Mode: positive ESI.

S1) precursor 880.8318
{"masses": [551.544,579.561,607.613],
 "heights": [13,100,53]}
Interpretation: Composition C55H110NO6+; not identified further. This scan alone may not settle the call. RT 1734 s.

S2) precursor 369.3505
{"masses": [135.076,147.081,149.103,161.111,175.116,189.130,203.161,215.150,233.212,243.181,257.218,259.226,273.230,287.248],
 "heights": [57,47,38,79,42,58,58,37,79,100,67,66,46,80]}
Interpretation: Composition C27H45+; not identified further. This scan alone may not settle the call. Some main peaks are unassigned, so the spectrum may be mixed. RT 1728 s.

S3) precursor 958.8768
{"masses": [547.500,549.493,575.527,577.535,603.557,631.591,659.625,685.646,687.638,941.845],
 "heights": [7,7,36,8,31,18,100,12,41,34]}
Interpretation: Tentative composition C61H116NO6+. RT 1724 s.

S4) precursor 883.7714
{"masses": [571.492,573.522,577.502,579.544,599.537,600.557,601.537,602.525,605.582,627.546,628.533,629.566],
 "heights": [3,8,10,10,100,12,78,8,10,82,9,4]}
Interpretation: Composition C55H104NaO6+; not identified further. This scan alone may not settle the call. RT 1706 s.

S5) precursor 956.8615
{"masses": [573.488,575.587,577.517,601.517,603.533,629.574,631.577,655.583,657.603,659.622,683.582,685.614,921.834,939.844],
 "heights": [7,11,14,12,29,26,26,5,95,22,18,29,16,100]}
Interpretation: Tentative composition C61H114NO6+. This scan alone may not settle the call. Confidence 0.90. RT 1706 s.

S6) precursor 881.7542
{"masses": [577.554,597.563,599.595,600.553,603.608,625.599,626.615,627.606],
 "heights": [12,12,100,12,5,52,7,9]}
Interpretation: Likely formula C55H102O6 ([M+Na]+, ion C55H102NaO6+). Class: Glycerolipids. This scan alone may not settle the call. Confidence 0.90. RT 1681 s.

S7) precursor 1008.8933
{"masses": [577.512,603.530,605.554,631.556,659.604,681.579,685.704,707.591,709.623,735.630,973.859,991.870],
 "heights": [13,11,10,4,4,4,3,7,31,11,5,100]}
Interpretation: Neutral losses: NH3 to 991.870. Tentative composition C65H118NO6+. This scan alone may not settle the call. Confidence 0.89. RT 1714 s.

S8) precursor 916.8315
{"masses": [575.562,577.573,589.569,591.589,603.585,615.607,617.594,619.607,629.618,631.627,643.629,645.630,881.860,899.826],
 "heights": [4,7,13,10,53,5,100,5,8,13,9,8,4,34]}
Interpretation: Tentative composition C58H110NO6+. RT 1691 s.

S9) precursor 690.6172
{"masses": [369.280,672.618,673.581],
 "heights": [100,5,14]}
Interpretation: Formula candidates: C47H80NO2+ (47% of fragment height). Top candidate: [M+NH4]+ of C47H76O2. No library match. RT 1683 s.

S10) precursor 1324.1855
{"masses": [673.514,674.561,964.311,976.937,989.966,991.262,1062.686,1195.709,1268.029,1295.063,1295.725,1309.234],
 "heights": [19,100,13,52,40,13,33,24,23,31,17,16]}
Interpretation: Tentative composition C90H156NaO4+. Another ion of the same compound would help confirm this. RT 1726 s.

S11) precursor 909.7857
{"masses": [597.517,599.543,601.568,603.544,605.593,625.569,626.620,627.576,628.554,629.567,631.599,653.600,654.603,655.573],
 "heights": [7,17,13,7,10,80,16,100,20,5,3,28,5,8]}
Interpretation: Composition C57H106NaO6+; not identified further. This scan alone may not settle the call. RT 1711 s.

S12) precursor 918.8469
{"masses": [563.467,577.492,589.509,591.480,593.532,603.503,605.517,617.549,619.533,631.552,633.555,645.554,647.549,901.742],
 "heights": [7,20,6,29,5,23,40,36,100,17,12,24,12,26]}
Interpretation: Composition C58H112NO6+; not identified further. RT 1716 s.

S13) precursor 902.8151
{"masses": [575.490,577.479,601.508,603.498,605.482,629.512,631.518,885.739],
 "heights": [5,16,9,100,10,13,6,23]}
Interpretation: Tentative composition C57H108NO6+. RT 1682 s.

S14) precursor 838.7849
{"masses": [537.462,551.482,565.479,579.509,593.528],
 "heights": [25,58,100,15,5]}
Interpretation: Tentative composition C52H104NO6+. Some main peaks are unassigned, so the spectrum may be mixed. RT 1694 s.

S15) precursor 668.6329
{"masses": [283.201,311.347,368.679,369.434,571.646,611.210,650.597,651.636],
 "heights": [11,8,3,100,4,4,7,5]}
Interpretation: Tentative composition C45H82NO2+. RT 1726 s.

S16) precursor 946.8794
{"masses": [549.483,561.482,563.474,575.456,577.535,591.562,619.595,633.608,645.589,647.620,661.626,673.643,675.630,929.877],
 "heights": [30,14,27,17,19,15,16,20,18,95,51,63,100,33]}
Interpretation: Tentative composition C60H116NO6+. RT 1745 s.

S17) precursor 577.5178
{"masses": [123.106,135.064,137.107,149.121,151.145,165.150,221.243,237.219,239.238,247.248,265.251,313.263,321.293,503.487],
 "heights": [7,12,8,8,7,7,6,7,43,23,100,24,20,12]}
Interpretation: Tentative composition C37H69O4+. RT 1678 s.

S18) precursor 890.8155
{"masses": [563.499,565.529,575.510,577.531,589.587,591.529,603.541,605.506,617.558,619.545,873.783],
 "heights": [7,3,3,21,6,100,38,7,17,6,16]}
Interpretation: Composition C56H108NO6+; not identified further. Some main peaks are unassigned, so the spectrum may be mixed. RT 1687 s.

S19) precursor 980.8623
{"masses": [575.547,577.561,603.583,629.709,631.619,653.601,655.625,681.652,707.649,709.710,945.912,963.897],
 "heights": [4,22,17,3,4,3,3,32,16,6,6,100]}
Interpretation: Composition C63H114NO6+; not identified further. This scan alone may not settle the call. Some main peaks are unassigned, so the spectrum may be mixed. RT 1691 s.

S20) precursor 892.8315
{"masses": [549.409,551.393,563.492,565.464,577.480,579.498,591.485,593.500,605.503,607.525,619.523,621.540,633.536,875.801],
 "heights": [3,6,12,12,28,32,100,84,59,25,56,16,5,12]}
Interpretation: Tentative composition C56H110NO6+. Some main peaks are unassigned, so the spectrum may be mixed. RT 1723 s.

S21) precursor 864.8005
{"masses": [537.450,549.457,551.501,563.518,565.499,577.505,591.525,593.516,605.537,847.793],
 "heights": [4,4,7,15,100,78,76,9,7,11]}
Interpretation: Fragment formulas: 593.516 C37H69O5+, 551.501 C35H67O4+. Composition C54H106NO6+; not identified further. RT 1687 s.

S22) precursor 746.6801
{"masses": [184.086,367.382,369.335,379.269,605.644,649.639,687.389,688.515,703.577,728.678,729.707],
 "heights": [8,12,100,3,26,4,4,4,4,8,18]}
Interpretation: Tentative composition C51H88NO2+. RT 1741 s.

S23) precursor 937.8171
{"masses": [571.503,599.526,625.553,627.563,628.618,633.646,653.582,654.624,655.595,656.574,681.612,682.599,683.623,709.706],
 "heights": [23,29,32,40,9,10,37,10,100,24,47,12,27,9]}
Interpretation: Tentative composition C61H109O6+. Another ion of the same compound would help confirm this. RT 1729 s.

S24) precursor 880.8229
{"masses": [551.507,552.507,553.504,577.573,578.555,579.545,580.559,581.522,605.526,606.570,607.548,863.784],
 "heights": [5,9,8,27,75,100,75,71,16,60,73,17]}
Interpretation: Composition C55H108NO6+; not identified further. The selected precursor is its M+2 isotope peak. RT 1704 s.

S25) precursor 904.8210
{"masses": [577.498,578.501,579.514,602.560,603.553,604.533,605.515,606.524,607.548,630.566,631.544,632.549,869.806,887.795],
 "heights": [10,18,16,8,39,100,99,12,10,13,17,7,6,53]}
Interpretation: Neutral losses: NH3 to 887.795. Composition C57H108NO6+; not identified further. The selected precursor is its M+2 isotope peak. RT 1682 s.

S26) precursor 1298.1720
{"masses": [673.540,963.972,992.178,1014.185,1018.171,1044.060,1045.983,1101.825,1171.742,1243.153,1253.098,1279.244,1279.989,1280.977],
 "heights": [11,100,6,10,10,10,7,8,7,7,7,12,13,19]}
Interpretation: Composition C90H153O4+; not identified further. Another ion of the same compound would help confirm this. RT 1732 s.

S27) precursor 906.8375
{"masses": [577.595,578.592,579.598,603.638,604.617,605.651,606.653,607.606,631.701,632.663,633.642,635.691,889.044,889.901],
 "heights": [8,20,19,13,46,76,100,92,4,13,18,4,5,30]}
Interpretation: Composition C57H110NO6+; not identified further. The selected precursor is its M+2 isotope peak. RT 1703 s.

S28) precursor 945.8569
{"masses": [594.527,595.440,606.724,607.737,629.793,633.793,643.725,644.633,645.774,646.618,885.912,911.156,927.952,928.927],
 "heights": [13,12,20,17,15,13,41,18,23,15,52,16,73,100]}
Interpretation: Composition C59H113N2O6+; not identified further. Another ion of the same compound would help confirm this. RT 1703 s.

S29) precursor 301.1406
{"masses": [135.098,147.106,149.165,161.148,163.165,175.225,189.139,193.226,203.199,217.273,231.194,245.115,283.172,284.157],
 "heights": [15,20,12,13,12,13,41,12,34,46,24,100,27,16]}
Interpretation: Tentative composition C16H22NaO4+. RT 1735 s.

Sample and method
Species: Homo sapiens
Acquired on: LTQ Orbitrap Velos
Study design: Lipidomics of human cell lines to see how Zika virus infection changes host lipids, especially sphingolipids. Huh7 cells were mock or Zika infected for 24 and 48 h, HEK293T cells expressed ZIKV NS4B versus empty vector, and Huh7 cells were treated with sphingolipid synthesis inhibitors versus vehicle.
Material: cultured cells (lipid extract)
Method: positive ion mode lipidomics, LC-MS/MS
Time: 48 h post infection
Treatment: Zika virus infection
Strain: Huh7 cell line
Title: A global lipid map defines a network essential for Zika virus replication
